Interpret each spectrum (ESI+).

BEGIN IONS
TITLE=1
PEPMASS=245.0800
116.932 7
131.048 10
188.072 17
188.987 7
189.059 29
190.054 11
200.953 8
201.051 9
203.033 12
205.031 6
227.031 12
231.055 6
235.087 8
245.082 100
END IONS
The ion is C14H13O4+. A better scan would help confirm this. RT = 304 s

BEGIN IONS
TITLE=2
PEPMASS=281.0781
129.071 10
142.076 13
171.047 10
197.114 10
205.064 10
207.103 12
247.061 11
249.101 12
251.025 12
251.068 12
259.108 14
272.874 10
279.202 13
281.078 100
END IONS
The ion is C15H14NaO4+. This ion alone may not settle the call. RT = 304 s

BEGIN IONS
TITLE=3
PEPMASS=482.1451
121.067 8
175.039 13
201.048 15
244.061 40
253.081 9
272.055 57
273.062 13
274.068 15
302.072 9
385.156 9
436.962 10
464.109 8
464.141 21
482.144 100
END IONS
C25H24NO9+; most likely C25H23NO9 as [M+H]+. No structure assigned. A better scan would help confirm this. (p = 0.90). RT = 305 s.
Peak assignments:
175.039: C10H7O3+
244.061: C13H10NO4+
272.055: C14H10NO5+
273.062: C11H13O8+
482.144: C25H24NO9+ (precursor)

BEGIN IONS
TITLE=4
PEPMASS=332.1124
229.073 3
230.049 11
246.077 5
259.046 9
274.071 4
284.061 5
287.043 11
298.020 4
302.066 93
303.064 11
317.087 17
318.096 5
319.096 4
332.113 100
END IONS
Tentatively Citibrasine, COc1c(OC)c(OC)c2c(c1O)c(=O)c1cccc(O)c1n2C or a related isomer (C17H17NO6, [M+H]+). Likely class: Quinolines and derivatives. (p = 0.50). RT = 308 s.
Possible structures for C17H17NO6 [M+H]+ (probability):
Citibrasine, COc1c(OC)c(OC)c2c(c1O)c(=O)c1cccc(O)c1n2C (0.18)
none of these (0.82)
Peak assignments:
246.077: C13H12NO4+ (loss of C4H6O2)
302.066: C15H12NO6+ (loss of C2H6)
318.096: C16H16NO6+ (loss of CH2)
332.113: C17H18NO6+ (precursor)

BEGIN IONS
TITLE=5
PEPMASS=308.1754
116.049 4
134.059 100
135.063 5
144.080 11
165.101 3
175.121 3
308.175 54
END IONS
Likely Evodiamide, CNc1ccccc1C(=O)N(C)CCc1c[nH]c2ccccc12 (C19H21N3O, [M+H]+). (p = 0.74). RT = 311 s.
Possible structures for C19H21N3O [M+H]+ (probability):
Evodiamide, CNc1ccccc1C(=O)N(C)CCc1c[nH]c2ccccc12 (0.74)
none of these (0.26)
Peak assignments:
116.049: C8H6N+ (loss of C11H16N2O)
134.059: C8H8NO+ (loss of C11H14N2)
144.080: C10H10N+ (loss of C9H12N2O)
308.175: C19H22N3O+ (precursor)

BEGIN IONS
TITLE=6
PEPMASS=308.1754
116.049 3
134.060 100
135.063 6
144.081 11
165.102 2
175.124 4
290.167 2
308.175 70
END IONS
Likely Evodiamide, CNc1ccccc1C(=O)N(C)CCc1c[nH]c2ccccc12 (C19H21N3O, [M+H]+). (p = 0.74). RT = 312 s.
Possible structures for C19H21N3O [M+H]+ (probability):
Evodiamide, CNc1ccccc1C(=O)N(C)CCc1c[nH]c2ccccc12 (0.74)
none of these (0.26)
Peak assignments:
134.060: C8H8NO+ (loss of C11H14N2)
144.081: C10H10N+ (loss of C9H12N2O)
308.175: C19H22N3O+ (precursor)

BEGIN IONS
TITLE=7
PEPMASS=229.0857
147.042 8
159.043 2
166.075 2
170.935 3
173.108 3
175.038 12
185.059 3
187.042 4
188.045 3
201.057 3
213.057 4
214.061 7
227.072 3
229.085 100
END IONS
The ion is C14H13O3+. RT = 313 s

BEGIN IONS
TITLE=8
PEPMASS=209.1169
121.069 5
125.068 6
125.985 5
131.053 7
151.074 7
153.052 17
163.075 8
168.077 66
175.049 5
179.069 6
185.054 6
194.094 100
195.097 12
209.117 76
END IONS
[M+H]+ of C12H16O3; best candidate, uncertain: Elemicin, C=CCc1cc(OC)c(OC)c(OC)c1. Likely class: Phenol ethers. (p = 0.51). RT = 314 s.
Possible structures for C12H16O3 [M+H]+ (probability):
Elemicin, C=CCc1cc(OC)c(OC)c(OC)c1 (0.51)
gamma-Asarone, C=CCc1cc(OC)c(OC)cc1OC (0.15)
1,2,3-trimethoxy-4-prop-2-enylbenzene, C=CCc1ccc(OC)c(OC)c1OC (0.05)
none of these (0.29)
Peak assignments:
151.074: C9H11O2+ (loss of C3H6O)
163.075: C10H11O2+ (loss of C2H6O)
179.069: C10H11O3+ (loss of C2H6)
209.117: C12H17O3+ (precursor)

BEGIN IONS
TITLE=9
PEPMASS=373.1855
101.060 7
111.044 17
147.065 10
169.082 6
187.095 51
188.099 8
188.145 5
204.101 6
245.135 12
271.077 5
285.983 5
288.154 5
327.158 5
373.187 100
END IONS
The ion is C18H29O8+. A better scan would help confirm this. (p = 0.94). RT = 314 s.
Peak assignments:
101.060: C5H9O2+
111.044: C6H7O2+
147.065: C6H11O4+
187.095: C9H15O4+ (loss of C9H14O4)
373.187: C18H29O8+ (precursor)

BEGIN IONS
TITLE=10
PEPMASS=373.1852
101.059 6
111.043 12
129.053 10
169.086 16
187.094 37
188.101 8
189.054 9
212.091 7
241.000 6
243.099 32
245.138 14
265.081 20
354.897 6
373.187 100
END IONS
The ion is C18H29O8+. A better scan would help confirm this. RT = 315 s

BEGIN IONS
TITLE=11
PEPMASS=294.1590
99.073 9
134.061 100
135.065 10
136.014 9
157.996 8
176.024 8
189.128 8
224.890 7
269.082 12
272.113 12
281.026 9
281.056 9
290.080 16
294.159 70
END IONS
Likely N-[2-(1H-indol-3-yl)ethyl]-2-(methylamino)benzamide, CNc1ccccc1C(=O)NCCc1c[nH]c2ccccc12 (C18H19N3O, [M+H]+). Likely class: Indoles and derivatives. A better scan would help confirm this. (p = 0.75). RT = 316 s.
Possible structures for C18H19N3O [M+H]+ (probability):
N-[2-(1H-indol-3-yl)ethyl]-2-(methylamino)benzamide, CNc1ccccc1C(=O)NCCc1c[nH]c2ccccc12 (0.75)
none of these (0.25)
Peak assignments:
134.061: C8H8NO+ (loss of C10H12N2)
189.128: C13H17O+ (loss of C5H3N3)
294.159: C18H20N3O+ (precursor)

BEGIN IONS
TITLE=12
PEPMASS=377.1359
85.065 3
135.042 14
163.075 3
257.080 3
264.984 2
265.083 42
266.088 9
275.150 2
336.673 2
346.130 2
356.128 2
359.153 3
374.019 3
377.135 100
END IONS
Tentative composition C21H22NaO5+. (p = 0.69). RT = 316 s.
Peak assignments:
85.065: C5H9O+
135.042: C6H8NaO2+
163.075: C10H11O2+
377.135: C21H22NaO5+ (precursor)

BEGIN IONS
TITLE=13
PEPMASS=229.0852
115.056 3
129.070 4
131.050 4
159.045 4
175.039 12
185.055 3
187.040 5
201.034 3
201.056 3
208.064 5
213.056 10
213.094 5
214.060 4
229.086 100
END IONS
The ion is C14H13O3+. RT = 317 s

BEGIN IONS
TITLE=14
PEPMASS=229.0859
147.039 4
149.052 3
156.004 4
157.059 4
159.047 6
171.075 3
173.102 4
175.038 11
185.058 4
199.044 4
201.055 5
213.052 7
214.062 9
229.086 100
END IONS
The ion is C14H13O3+. RT = 318 s

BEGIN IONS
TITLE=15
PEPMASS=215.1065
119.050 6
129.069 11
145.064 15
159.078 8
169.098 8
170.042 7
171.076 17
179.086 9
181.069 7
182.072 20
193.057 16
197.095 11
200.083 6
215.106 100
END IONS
The ion is C14H15O2+. RT = 321 s

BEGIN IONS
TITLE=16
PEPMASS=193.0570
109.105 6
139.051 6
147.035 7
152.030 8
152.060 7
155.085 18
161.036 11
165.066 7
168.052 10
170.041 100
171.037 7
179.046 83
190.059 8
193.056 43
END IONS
Likely calcium adduct ion: CaC6H17O2S+. (p = 0.65). RT = 322 s

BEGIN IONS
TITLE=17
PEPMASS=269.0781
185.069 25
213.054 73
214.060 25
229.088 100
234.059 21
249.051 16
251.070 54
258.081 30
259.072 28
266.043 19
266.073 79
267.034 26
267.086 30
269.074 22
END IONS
Tentative composition C14H14NaO4+. A better scan would help confirm this. Some main peaks are unassigned, so the spectrum may be mixed. RT = 323 s

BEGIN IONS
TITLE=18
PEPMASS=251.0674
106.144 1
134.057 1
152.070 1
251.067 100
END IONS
Tentative composition C14H12NaO3+. This ion alone may not settle the call. RT = 324 s

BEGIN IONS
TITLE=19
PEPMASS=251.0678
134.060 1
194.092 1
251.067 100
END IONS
The ion is C14H12NaO3+. This ion alone may not settle the call. RT = 325 s

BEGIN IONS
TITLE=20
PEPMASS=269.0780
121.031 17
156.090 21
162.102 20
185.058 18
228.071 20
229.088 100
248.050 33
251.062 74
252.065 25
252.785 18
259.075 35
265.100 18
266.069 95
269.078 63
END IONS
Tentative composition C14H14NaO4+. A better scan would help confirm this. Some main peaks are unassigned, so the spectrum may be mixed. RT = 325 s

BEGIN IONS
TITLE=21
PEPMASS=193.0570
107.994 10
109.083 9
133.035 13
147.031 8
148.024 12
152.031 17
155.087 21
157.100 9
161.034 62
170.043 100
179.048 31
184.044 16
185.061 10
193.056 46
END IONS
Likely calcium adduct ion: CaC6H17O2S+. (p = 0.65). RT = 326 s

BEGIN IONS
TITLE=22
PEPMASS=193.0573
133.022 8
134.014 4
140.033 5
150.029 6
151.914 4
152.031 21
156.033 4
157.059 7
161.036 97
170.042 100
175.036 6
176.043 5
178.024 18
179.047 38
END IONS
Likely calcium adduct ion: CaC6H17O2S+. (p = 0.59). RT = 330 s

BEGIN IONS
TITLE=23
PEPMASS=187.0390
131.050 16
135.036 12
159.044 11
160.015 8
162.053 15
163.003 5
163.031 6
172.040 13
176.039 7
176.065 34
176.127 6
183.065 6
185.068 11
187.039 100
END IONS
Tentative composition C11H7O3+. A better scan would help confirm this. RT = 330 s

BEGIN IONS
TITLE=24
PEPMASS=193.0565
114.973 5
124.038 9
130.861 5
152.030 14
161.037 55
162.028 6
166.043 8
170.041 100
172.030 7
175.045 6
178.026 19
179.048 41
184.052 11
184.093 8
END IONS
Likely calcium adduct ion: CaC6H17O2S+. (p = 0.59). RT = 331 s

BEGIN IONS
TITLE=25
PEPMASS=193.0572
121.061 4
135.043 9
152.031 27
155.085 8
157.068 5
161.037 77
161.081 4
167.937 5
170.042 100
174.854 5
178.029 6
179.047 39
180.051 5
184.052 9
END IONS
Likely calcium adduct ion: CaC6H17O2S+. (p = 0.65). RT = 333 s

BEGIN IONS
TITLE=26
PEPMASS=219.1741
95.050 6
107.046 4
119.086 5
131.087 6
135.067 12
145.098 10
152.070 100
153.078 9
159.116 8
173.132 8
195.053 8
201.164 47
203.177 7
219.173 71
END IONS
The ion is C15H23O+. RT = 334 s

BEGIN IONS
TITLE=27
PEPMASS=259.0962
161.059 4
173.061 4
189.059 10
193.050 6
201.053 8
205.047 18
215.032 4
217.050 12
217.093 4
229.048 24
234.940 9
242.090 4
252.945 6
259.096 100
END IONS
The ion is C15H15O4+. RT = 334 s

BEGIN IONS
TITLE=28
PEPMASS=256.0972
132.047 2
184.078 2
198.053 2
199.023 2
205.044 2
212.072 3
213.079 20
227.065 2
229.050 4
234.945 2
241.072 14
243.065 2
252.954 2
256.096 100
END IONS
C15H14NO3+; most likely C15H13NO3 as [M+H]+. No structure assigned. (p = 0.82). RT = 335 s.
Possible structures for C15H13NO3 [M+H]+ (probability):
1-hydroxy-3-methoxy-10-methylacridin-9-one, COc1cc(O)c2c(=O)c3ccccc3n(C)c2c1 (0.04)
2,7-dimethoxy-10H-acridin-9-one, COc1ccc2[nH]c3ccc(OC)cc3c(=O)c2c1 (0.04)
4-hydroxy-7-methoxy-2-methyl-10H-acridin-9-one, COc1ccc2[nH]c3c(O)cc(C)cc3c(=O)c2c1 (0.04)
none of these (0.88)
Peak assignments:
198.053: C12H8NO2+ (loss of C3H6O)
212.072: C13H10NO2+ (loss of C2H4O)
256.096: C15H14NO3+ (precursor)

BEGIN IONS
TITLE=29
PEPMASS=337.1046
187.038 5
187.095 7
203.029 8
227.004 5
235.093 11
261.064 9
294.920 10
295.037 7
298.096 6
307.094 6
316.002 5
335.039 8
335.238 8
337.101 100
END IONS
The ion is C18H18NaO5+. This ion alone may not settle the call. RT = 335 s

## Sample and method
Source: Citrus sinensis
Acquired on: maXis 4G
Preparation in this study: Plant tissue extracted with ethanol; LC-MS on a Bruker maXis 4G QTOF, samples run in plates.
Genotype: rootstock: Sour Orange
Strain: Parson Brown
Material: Roots
Health: Non-Survivor
Hlb disease rating: 1
Project: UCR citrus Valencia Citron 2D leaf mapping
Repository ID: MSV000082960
